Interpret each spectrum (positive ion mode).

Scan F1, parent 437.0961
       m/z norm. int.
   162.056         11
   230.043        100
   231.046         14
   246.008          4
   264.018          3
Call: Tentative composition C20H18N2NaO8+. Estimated probability 0.87. RT 91 s.
Peak formulas, by exact mass: m/z 230.043 C10H9NNaO4+ | m/z 162.056 C9H8NO2+

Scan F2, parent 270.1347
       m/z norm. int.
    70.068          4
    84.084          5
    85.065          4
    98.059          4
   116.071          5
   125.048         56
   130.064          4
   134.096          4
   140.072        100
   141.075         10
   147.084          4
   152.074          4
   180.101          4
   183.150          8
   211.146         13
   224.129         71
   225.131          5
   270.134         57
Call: Tentative composition C13H20NO5+. Estimated probability 0.53. RT 50 s.
Peak formulas, by exact mass: m/z 270.134 precursor | m/z 224.129 C12H18NO3+ loss of CH2O2 | m/z 140.072 C7H10NO2+ | m/z 116.071 C5H10NO2+

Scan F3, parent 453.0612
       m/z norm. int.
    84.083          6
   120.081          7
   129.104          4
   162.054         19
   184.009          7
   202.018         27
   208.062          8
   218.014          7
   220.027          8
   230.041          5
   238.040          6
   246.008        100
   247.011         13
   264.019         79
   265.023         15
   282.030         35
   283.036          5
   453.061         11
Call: Tentative formulas, best first: C18H17N2O10S+ (score 0.25, explains 97%). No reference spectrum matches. RT 94 s.

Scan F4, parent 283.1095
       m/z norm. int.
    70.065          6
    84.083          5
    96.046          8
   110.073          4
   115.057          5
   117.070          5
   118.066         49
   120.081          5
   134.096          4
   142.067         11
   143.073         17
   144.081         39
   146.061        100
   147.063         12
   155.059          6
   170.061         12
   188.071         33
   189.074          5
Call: Composition C16H15N2O3+; not identified further. This scan alone may not settle the call. Estimated probability 0.92. RT 142 s.
Peak formulas, by exact mass: m/z 188.071 C11H10NO2+ loss of C5H5NO | m/z 170.061 C11H8NO+ | m/z 146.061 C9H8NO+ | m/z 144.081 C10H10N+ | m/z 142.067 C10H8N+ | m/z 120.081 C8H10N+ | m/z 118.066 C8H8N+ | m/z 117.070 C9H9+ | m/z 96.046 C5H6NO+ | m/z 70.065 C4H8N+
Ranked candidates for C16H15N2O3 [M]+: O=C(O)C(Cc1c[nH]c2ccccc12)[n+]1cccc(O)c1 (in silico) 18% | none of these 82%

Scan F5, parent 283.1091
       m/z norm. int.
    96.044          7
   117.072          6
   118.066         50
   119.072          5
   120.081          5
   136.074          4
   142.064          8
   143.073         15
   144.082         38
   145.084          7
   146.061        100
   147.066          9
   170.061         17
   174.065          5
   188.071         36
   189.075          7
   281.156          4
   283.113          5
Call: Composition C16H15N2O3+; not identified further. This scan alone may not settle the call. Estimated probability 0.92. RT 142 s.
Peak formulas, by exact mass: m/z 188.071 C11H10NO2+ loss of C5H5NO | m/z 170.061 C11H8NO+ | m/z 146.061 C9H8NO+ | m/z 144.082 C10H10N+ | m/z 120.081 C8H10N+ | m/z 118.066 C8H8N+ | m/z 117.072 C9H9+ | m/z 96.044 C5H6NO+
Ranked candidates for C16H15N2O3 [M]+: O=C(O)C(Cc1c[nH]c2ccccc12)[n+]1cccc(O)c1 (in silico) 18% | none of these 82%

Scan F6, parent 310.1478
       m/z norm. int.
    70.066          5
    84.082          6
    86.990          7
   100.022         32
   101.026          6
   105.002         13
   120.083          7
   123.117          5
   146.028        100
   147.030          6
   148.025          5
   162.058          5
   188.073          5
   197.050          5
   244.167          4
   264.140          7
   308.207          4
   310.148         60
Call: Tentative composition C16H24NO3S+. Estimated probability 0.54. RT 132 s.
Peak formulas, by exact mass: m/z 310.148 precursor | m/z 188.073 C11H10NO2+ | m/z 162.058 C6H12NO2S+ | m/z 146.028 C5H8NO2S+ | m/z 123.117 C9H15+ | m/z 120.083 C8H10N+ | m/z 105.002 C3H5O2S+ | m/z 100.022 C4H6NS+ | m/z 86.990 C3H3OS+ | m/z 84.082 C5H10N+ | m/z 70.066 C4H8N+
Ranked candidates for C16H23NO3S [M+H]+: CCC(C)(C)c1ccc(OCC2NC(C(=O)O)CS2)cc1 23% | Cc1ccc(C(C)(C)C)c(OCC2NC(C(=O)O)CS2)c1 13% | none of these 64%

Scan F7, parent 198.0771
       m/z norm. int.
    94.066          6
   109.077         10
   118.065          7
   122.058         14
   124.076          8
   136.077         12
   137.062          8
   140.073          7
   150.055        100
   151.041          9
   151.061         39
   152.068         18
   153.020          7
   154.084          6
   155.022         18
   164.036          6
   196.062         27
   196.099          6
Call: Likely formula C9H11NO4 ([M+H]+, ion C9H12NO4+). Estimated probability 0.71. RT 30 s.
Peak formulas, by exact mass: m/z 164.036 C8H6NO3+ loss of CH6O | m/z 153.020 C7H5O4+ loss of C2H7N | m/z 151.041 C8H7O3+ loss of CH5NO | m/z 150.055 C8H8NO2+ loss of CH4O2 | m/z 140.073 C7H10NO2+ loss of C2H2O2 | m/z 137.062 C8H9O2+ loss of CH3NO2 | m/z 136.077 C8H10NO+ loss of CH2O3 | m/z 124.076 C7H10NO+ loss of C2H2O3 | m/z 118.065 C8H8N+ loss of CH4O4 | m/z 94.066 C6H8N+

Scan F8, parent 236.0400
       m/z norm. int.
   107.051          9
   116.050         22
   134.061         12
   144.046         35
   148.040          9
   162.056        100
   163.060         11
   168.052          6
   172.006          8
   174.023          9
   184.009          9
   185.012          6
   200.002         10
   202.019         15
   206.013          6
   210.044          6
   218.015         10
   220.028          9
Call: Tentative formulas, best first: C11H10NO3S+ (score 0.25, explains 51%). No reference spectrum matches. RT 92 s.

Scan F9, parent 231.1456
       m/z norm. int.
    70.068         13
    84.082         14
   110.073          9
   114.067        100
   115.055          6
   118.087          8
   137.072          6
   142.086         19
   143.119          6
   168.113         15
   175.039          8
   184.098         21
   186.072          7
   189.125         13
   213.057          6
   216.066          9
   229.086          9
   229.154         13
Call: Likely formula C9H18N4O3 ([M+H]+, ion C9H19N4O3+). Likely class: Carboxylic acids and derivatives. Estimated probability 0.89. RT 27 s.
Peak formulas, by exact mass: m/z 189.125 C8H17N2O3+ loss of CH2N2 | m/z 168.113 C8H14N3O+ loss of CH5NO2 | m/z 143.119 C7H15N2O+ loss of C2H4N2O2 | m/z 137.072 C7H9N2O+ loss of C2H10N2O2 | m/z 118.087 C5H12NO2+ | m/z 114.067 C4H8N3O+ | m/z 110.073 C5H8N3+ | m/z 84.082 C5H10N+
Ranked candidates for C9H18N4O3 [M+H]+: CC(C)C(NC(=O)CN(C)C(=N)N)C(=O)O 26% | CC(NC(=N)N)C(=O)NC(C(=O)O)C(C)C (in silico) 8% | none of these 66%

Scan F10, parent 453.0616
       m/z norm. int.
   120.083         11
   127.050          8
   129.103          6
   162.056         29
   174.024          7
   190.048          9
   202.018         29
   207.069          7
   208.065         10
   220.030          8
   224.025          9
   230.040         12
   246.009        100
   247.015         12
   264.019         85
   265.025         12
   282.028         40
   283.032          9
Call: Tentative formulas, best first: C18H17N2O10S+ (score 0.17, explains 96%). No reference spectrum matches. RT 95 s.

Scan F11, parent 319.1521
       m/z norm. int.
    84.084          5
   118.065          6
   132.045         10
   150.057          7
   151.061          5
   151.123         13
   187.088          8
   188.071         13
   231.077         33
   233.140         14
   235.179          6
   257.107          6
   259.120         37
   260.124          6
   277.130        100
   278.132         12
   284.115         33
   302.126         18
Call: Tentative composition C14H19N6O3+. This scan alone may not settle the call. Estimated probability 0.70. RT 121 s.
Peak formulas, by exact mass: m/z 302.126 C14H16N5O3+ loss of NH3 | m/z 284.115 C14H14N5O2+ loss of H2O + NH3 | m/z 277.130 C13H17N4O3+ loss of CH2N2 | m/z 259.120 C13H15N4O2+ loss of CH4N2O | m/z 257.107 C13H13N4O2+ loss of CH6N2O | m/z 233.140 C12H17N4O+ loss of C2H2N2O2 | m/z 231.077 C12H11N2O3+ loss of C2H8N4 | m/z 188.071 C11H10NO2+ | m/z 187.088 C11H11N2O+ | m/z 151.123 C9H15N2+ | m/z 150.057 C8H8NO2+ | m/z 132.045 C8H6NO+ | m/z 118.065 C8H8N+

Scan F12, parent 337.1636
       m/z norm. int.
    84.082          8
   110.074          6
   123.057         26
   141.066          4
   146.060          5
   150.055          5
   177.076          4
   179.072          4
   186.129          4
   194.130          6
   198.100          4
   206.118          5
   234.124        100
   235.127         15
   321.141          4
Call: Tentative composition C14H21N6O4+. Another ion of the same compound would help confirm this. Estimated probability 0.57. RT 121 s.
Peak formulas, by exact mass: m/z 194.130 C10H16N3O+ | m/z 123.057 C6H7N2O+ | m/z 84.082 C5H10N+

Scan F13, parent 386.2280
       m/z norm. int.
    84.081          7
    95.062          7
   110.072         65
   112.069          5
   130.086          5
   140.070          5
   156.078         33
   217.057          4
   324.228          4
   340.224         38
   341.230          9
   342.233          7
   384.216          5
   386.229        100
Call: Tentative composition C18H32N3O6+. Estimated probability 0.62. RT 105 s.
Peak formulas, by exact mass: m/z 386.229 precursor | m/z 340.224 C17H30N3O4+ loss of CH2O2 | m/z 324.228 C17H30N3O3+ loss of CH2O3 | m/z 156.078 C6H10N3O2+ | m/z 130.086 C6H12NO2+ | m/z 110.072 C5H8N3+ | m/z 95.062 C5H7N2+ | m/z 84.081 C5H10N+

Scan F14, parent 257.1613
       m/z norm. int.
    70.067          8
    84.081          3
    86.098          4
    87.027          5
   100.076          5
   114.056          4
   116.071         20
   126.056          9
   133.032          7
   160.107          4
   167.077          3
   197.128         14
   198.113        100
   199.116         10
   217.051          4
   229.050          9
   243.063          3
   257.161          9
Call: Likely formula C11H20N4O3 ([M+H]+, ion C11H21N4O3+). Estimated probability 0.71. RT 38 s.
Peak formulas, by exact mass: m/z 257.161 precursor | m/z 198.113 C10H16NO3+ loss of CH5N3 | m/z 197.128 C10H17N2O2+ loss of CH4N2O | m/z 126.056 C6H8NO2+ | m/z 116.071 C5H10NO2+ | m/z 114.056 C5H8NO2+ | m/z 100.076 C5H10NO+ | m/z 86.098 C5H12N+
Ranked candidates for C11H20N4O3 [M+H]+: NC(N)=NCCCCC(=O)N1CCCC1C(=O)O (in silico) 17% | none of these 83%

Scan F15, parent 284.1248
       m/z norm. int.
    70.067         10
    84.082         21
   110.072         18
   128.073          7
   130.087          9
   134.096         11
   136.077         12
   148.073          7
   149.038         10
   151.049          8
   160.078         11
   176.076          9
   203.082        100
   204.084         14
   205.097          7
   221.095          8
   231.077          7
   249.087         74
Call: Tentative composition C12H18N3O5+. Estimated probability 0.55. RT 45 s.
Peak formulas, by exact mass: m/z 249.087 C12H13N2O4+ loss of H2O + NH3 | m/z 231.077 C12H11N2O3+ loss of 2 H2O + NH3 | m/z 221.095 C11H13N2O3+ loss of CH5NO2 | m/z 205.097 C11H13N2O2+ loss of CH5NO3 | m/z 203.082 C11H11N2O2+ loss of CH7NO3 | m/z 148.073 C4H10N3O3+ | m/z 136.077 C8H10NO+ | m/z 134.096 C9H12N+ | m/z 130.087 C6H12NO2+ | m/z 128.073 C6H10NO2+ | m/z 110.072 C5H8N3+ | m/z 84.082 C5H10N+ | m/z 70.067 C4H8N+

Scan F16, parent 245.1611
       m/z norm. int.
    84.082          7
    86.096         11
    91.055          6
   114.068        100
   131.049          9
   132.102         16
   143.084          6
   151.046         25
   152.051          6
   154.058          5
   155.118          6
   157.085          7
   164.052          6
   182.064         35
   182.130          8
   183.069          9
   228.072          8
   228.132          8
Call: Likely formula C10H20N4O3 ([M+H]+, ion C10H21N4O3+). Likely class: Carboxylic acids and derivatives. Estimated probability 0.88. RT 58 s.
Peak formulas, by exact mass: m/z 182.130 C9H16N3O+ loss of CH5NO2 | m/z 155.118 C8H15N2O+ loss of C2H6N2O2 | m/z 132.102 C6H14NO2+ | m/z 114.068 C4H8N3O+ | m/z 91.055 C7H7+ | m/z 86.096 C5H12N+ | m/z 84.082 C5H10N+
Ranked candidates for C10H20N4O3 [M+H]+: CC(C)CC(NC(=O)CN(C)C(=N)N)C(=O)O 7% | CCC(C)C(NC(=O)CN(C)C(=N)N)C(=O)O 4% | none of these 89%

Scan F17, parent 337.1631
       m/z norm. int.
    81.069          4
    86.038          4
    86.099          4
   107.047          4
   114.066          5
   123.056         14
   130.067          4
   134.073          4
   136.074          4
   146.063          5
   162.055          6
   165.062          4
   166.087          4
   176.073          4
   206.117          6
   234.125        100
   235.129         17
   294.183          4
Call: Tentative composition C14H21N6O4+. Another ion of the same compound would help confirm this. Estimated probability 0.53. RT 123 s.
Peak formulas, by exact mass: m/z 234.125 C12H16N3O2+ | m/z 130.067 C9H8N+ | m/z 123.056 C6H7N2O+ | m/z 114.066 C4H8N3O+ | m/z 81.069 C6H9+

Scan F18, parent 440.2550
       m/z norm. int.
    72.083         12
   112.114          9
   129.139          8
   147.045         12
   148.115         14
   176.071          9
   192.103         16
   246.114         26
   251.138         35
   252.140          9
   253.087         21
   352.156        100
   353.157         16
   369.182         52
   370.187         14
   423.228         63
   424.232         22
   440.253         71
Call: Losses from the precursor: NH3 to 423.228. Low-mass fragments fit 129.139 C7H17N2+, 112.114 C7H14N+. No confident formula. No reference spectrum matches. RT 135 s.

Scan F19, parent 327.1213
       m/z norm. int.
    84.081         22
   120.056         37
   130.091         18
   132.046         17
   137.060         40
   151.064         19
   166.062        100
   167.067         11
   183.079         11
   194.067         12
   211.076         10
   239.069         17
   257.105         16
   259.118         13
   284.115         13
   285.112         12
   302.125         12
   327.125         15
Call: Losses from the precursor: C2H2O to 285.112, HNCO to 284.115. Low-mass fragments fit 84.081 C5H10N+. Often a marker: 84.081 (lysine or pipecolate immonium); isomers are possible. No confident formula. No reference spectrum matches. RT 57 s.

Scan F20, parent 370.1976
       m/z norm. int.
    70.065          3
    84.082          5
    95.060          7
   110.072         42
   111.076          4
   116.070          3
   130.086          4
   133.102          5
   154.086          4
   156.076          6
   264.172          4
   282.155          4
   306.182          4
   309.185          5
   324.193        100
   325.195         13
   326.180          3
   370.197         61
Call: Likely formula C17H27N3O6 ([M+H]+, ion C17H28N3O6+). Estimated probability 0.84. RT 138 s.
Peak formulas, by exact mass: m/z 370.197 precursor | m/z 324.193 C16H26N3O4+ loss of CH2O2 | m/z 309.185 C16H25N2O4+ loss of CH3NO2 | m/z 264.172 C14H22N3O2+ | m/z 133.102 C10H13+ | m/z 110.072 C5H8N3+ | m/z 95.060 C5H7N2+ | m/z 84.082 C5H10N+
Ranked candidates for C17H27N3O6 [M+H]+: O=C(O)CCCCCCCCC(O)C(=O)NC(Cc1cnc[nH]1)C(=O)O (in silico) 9% | O=C(O)CCCCCCCC(O)CC(=O)NC(Cc1cnc[nH]1)C(=O)O (in silico) 5% | none of these 86%

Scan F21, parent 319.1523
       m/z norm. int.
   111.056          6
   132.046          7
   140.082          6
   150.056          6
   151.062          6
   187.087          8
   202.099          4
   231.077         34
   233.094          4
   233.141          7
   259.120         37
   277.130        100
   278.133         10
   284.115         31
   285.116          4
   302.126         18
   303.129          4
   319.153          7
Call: Tentative composition C14H19N6O3+. This scan alone may not settle the call. Estimated probability 0.75. RT 126 s.
Peak formulas, by exact mass: m/z 319.153 precursor | m/z 302.126 C14H16N5O3+ loss of NH3 | m/z 284.115 C14H14N5O2+ loss of H2O + NH3 | m/z 277.130 C13H17N4O3+ loss of CH2N2 | m/z 259.120 C13H15N4O2+ loss of CH4N2O | m/z 233.141 C12H17N4O+ loss of C2H2N2O2 | m/z 233.094 C12H13N2O3+ loss of C2H6N4 | m/z 231.077 C12H11N2O3+ loss of C2H8N4 | m/z 187.087 C11H11N2O+ | m/z 151.062 C6H7N4O+ | m/z 150.056 C8H8NO2+ | m/z 140.082 C6H10N3O+ | m/z 132.046 C8H6NO+ | m/z 111.056 C5H7N2O+

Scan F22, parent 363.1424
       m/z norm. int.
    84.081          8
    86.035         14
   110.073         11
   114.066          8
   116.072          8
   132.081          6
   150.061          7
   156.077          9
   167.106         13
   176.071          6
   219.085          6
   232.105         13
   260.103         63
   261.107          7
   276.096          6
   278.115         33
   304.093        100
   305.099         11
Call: Low-mass fragments fit 116.072 C5H10NO2+, 84.081 C5H10N+. No confident formula. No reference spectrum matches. RT 42 s.

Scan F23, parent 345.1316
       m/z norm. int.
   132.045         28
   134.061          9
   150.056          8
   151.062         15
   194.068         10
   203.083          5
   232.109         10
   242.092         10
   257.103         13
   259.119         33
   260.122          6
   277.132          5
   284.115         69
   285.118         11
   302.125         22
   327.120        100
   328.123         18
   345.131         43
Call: Losses from the precursor: H2O to 327.120, HNCO to 302.125. Tentative formulas, best first: C14H21N2O8+ (score 0.38, explains 87%). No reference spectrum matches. RT 55 s.

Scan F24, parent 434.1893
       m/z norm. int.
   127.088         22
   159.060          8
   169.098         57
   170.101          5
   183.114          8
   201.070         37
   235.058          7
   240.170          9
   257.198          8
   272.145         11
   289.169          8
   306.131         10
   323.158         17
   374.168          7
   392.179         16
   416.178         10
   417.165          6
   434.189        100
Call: Likely formula C17H31N5O4S2 ([M+H]+, ion C17H32N5O4S2+). Likely class: Carboxylic acids and derivatives. Estimated probability 0.85. RT 25 s.
Peak formulas, by exact mass: m/z 434.189 precursor | m/z 417.165 C17H29N4O4S2+ loss of NH3 | m/z 416.178 C17H30N5O3S2+ loss of H2O | m/z 392.179 C15H30N5O3S2+ loss of C2H2O | m/z 374.168 C15H28N5O2S2+ loss of C2H4O2 | m/z 272.145 C12H22N3O2S+ | m/z 257.198 C12H25N4O2+ | m/z 240.170 C12H22N3O2+ | m/z 183.114 C9H15N2O2+ | m/z 169.098 C8H13N2O2+ | m/z 159.060 C6H11N2OS+ | m/z 127.088 C6H11N2O+

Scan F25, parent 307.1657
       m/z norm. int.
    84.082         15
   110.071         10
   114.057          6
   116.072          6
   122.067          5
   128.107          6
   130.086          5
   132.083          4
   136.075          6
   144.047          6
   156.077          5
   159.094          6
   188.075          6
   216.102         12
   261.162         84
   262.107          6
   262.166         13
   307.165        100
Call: Losses from the precursor: CH2O2 to 261.162, C3H9NO2 to 216.102. Low-mass fragments fit 116.072 C5H10NO2+, 84.082 C5H10N+. Often a marker: 84.082 (lysine or pipecolate immonium); isomers are possible. No confident formula. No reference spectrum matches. RT 40 s.

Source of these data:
Source: Mus musculus
Mass spectrometer: maXis
Time: day 15
Extract: 50% methanol
Health: healthy
Method: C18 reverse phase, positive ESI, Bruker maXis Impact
Treatment: Salmonella infection
Sex: female
Material: feces
Dataset: SEED - Mouse Fecal Samples
Repository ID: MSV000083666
